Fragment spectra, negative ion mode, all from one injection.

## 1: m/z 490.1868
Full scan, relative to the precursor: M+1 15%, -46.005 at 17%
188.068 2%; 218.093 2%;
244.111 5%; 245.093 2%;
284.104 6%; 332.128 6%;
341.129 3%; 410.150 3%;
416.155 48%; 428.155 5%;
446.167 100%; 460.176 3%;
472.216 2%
Formula: undetermined. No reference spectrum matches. tR 6.5 min. CE 30.

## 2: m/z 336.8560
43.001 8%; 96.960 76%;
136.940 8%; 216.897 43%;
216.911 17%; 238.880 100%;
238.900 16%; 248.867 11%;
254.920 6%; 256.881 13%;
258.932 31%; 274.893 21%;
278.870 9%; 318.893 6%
Reads as inorganic or metal-containing ion. tR 6.9 min. CE 30.

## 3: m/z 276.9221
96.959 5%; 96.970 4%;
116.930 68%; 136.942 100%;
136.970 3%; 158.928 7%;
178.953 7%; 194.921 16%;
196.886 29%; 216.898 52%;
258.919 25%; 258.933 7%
Reads as inorganic or metal-containing ion. tR 6.9 min. CE 30.

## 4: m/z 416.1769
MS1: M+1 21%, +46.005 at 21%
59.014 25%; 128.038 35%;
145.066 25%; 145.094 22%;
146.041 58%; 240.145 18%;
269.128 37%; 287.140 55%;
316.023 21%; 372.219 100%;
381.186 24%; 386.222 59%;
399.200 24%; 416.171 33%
Precursor loses C6H8O6 to 240.145. Small ions: 59.014 C2H3O2-. Formula: undetermined. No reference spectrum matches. tR 6.8 min. CE 30.

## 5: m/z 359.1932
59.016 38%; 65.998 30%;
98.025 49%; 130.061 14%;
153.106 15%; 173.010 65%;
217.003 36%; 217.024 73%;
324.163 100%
Small ions: 98.025 C4H4NO2-. Formula: undetermined. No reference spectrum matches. The spectrum may be mixed. tR 6.8 min. CE 30.

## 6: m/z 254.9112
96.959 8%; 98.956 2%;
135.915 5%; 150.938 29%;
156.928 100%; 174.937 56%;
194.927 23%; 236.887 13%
Reads as inorganic or metal-containing ion. tR 6.8 min. CE 30.

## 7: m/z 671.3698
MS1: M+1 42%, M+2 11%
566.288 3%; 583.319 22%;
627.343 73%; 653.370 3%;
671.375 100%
Candidate ion formulas, none certain: C38H56O8P-, score 0.31; C32H55N4O9S-, score 0.08. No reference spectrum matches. tR 6.7 min. CE 30.

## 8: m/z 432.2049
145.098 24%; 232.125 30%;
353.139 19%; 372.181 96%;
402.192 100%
Small ions: 145.098 C6H13N2O2-. Candidate ion formulas, none certain: C24H26N5O3-, score 0.08. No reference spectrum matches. tR 7.0 min. CE 30.

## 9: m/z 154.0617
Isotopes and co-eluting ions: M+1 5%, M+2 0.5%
80.038 10% "C4H4N2-•"; 81.042 41%;
93.046 100% "C5H5N2-"
Likely formula C6H9N3O2 ([M-H]-, ion C6H8N3O2-). This scan alone may not settle the call. tR 6.4 min. CE 30.
Ranked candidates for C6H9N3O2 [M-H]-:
0.25 histidine, NC(Cc1c[nH]cn1)C(=O)O
0.03 3-Imidazolyl-alanine, NC(Cc1ncc[nH]1)C(=O)O
0.72 none of these

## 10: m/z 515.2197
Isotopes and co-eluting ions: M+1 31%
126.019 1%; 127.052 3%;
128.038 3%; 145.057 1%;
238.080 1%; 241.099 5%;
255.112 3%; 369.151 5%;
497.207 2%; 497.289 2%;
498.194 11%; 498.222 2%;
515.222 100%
Precursor loses NH3 to 498.194, H2O to 497.207. Small ions: 126.019 C5H4NO3-. Candidate ion formulas, none certain: C30H31N2O6-, score 0.29; C27H35N2O6S-, score 0.16. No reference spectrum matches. tR 6.7 min. CE 30.

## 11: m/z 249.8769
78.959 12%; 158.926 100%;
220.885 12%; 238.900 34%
Reads as inorganic or metal-containing ion. The spectrum may be mixed. tR 6.9 min. CE 30.

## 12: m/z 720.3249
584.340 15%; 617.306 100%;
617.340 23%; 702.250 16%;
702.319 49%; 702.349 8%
Formula: undetermined. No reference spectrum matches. tR 6.4 min. CE 30.

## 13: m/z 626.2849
210.081 5%; 381.184 27%;
399.188 100% "C29H23N2-"; 566.267 25% "C34H36N3O5-";
608.254 17% "C36H36N2O7-•"; 608.275 17% "C36H38N3O6-"
Best ion formula, uncertain: C36H40N3O7-. tR 7.0 min. CE 30.
Ranked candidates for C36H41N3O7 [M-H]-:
0.26 COC1C(O)C(COCc2ccc3ccccc3c2)OC(OCc2ccc(-c3ccccc3)cc2)C1NC(=O)CCCNC(N)=O
0.74 none of these

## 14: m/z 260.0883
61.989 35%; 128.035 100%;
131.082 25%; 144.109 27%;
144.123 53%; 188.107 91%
Best ion formula, uncertain: C9H14N3O6-. This scan alone may not settle the call. Some main peaks are unassigned, so the spectrum may be mixed. The spectrum may be mixed. tR 7.0 min. CE 30.

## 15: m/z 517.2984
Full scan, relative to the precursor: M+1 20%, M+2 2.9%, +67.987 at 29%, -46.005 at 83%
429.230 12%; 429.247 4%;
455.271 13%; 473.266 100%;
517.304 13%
Best ion formula, uncertain: C22H41N6O8-. Another ion of the same compound would help confirm this. tR 6.3 min. CE 30.

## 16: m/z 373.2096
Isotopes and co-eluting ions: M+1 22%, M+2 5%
59.015 12%; 61.987 11%;
145.061 12% "C5H9N2O3-"; 145.098 100% "C6H13N2O2-";
166.086 30% "C7H10N4O-•"; 183.117 14%;
209.089 11% "C5H13N4O5-"; 210.159 7%;
244.171 8%; 246.924 9%;
311.219 12%; 336.898 8%;
355.188 10%; 355.238 8%
Best ion formula, uncertain: C16H29N4O6-. tR 6.8 min. CE 30.

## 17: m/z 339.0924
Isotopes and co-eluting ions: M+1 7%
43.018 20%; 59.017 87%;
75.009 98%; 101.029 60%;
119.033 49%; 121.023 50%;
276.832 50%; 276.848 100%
Best ion formula, uncertain: C12H19O11-. Some main peaks are unassigned, so the spectrum may be mixed. tR 7.0 min. CE 30.

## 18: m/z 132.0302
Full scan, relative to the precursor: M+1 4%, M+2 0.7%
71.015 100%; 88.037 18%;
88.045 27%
Composition C4H6NO4-; not identified further. This scan alone may not settle the call. tR 6.5 min. CE 30.

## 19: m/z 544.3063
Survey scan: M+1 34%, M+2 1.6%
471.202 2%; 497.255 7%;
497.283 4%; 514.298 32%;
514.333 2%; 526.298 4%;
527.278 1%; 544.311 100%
Precursor loses H2O to 526.298, CH2O to 514.298. Candidate ion formulas, none certain: C26H46N3O7S-, score 0.30. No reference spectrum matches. tR 6.5 min. CE 30.

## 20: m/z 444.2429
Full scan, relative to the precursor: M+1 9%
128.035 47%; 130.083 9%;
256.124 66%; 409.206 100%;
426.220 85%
Precursor loses H2O + NH3 to 409.206. Small ions: 128.035 C5H6NO3-. Formula: undetermined. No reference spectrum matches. tR 6.7 min. CE 30.

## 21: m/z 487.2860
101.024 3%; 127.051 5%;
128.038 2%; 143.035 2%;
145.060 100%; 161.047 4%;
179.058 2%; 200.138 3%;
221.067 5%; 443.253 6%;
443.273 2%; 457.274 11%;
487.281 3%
Small ions: 127.051 C5H7N2O2-. Formula: undetermined. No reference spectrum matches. The spectrum may be mixed. tR 6.4 min. CE 30.

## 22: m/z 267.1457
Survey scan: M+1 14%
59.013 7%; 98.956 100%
Best ion formula, uncertain: C12H25O4S-. The selected precursor is its M+2 isotope peak. tR 6.9 min. CE 30.

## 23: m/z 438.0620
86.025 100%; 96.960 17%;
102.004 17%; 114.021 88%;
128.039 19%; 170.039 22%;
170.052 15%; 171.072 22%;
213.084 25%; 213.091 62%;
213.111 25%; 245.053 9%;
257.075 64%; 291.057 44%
Small ions: 114.021 C4H4NO3-, 86.025 C3H4NO2-. Candidate ion formulas, none certain: C17H16N3O9S-, score 0.15. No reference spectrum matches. tR 6.9 min. CE 30.

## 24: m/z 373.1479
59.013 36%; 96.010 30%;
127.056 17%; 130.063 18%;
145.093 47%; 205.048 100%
Small ions: 127.056 C10H7-, 59.013 C2H3O2-. Formula: undetermined. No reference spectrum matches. The spectrum may be mixed. tR 6.4 min. CE 30.

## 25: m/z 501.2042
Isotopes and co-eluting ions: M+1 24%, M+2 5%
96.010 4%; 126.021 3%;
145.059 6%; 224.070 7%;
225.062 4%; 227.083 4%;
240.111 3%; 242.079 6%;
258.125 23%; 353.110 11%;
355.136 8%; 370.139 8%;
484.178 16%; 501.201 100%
Precursor loses NH3 to 484.178. Small ions: 96.010 C4H2NO2-. Formula: undetermined. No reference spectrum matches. tR 6.8 min. CE 30.

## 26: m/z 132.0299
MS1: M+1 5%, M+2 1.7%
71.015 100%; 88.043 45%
Composition C4H6NO4-; not identified further. This scan alone may not settle the call. tR 6.4 min. CE 30.

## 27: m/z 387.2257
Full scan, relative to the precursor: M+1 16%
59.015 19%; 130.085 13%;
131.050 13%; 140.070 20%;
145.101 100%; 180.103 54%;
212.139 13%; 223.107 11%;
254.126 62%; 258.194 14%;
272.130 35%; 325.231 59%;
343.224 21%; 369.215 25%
Precursor loses H2O to 369.215. Small ions: 59.015 C2H3O2-. Formula: undetermined. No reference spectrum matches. tR 6.4 min. CE 30.

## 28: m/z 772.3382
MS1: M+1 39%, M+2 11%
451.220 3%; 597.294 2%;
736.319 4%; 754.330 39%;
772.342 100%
Precursor loses H2O to 754.330, 2 H2O to 736.319. Formula: undetermined. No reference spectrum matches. tR 6.8 min. CE 30.

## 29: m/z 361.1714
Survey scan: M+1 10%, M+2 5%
59.013 100% "C2H3O2-"; 196.931 61%
Best ion formula, uncertain: C14H25N4O7-. This scan alone may not settle the call. tR 7.0 min. CE 30.

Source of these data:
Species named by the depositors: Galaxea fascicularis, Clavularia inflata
Mass spectrometer: ABI Sciex 6600 TripleTOF
Treatment: control (27 °C)
Material: whole coral holobiont
Method: HILIC, negative mode
Time: 72 h
This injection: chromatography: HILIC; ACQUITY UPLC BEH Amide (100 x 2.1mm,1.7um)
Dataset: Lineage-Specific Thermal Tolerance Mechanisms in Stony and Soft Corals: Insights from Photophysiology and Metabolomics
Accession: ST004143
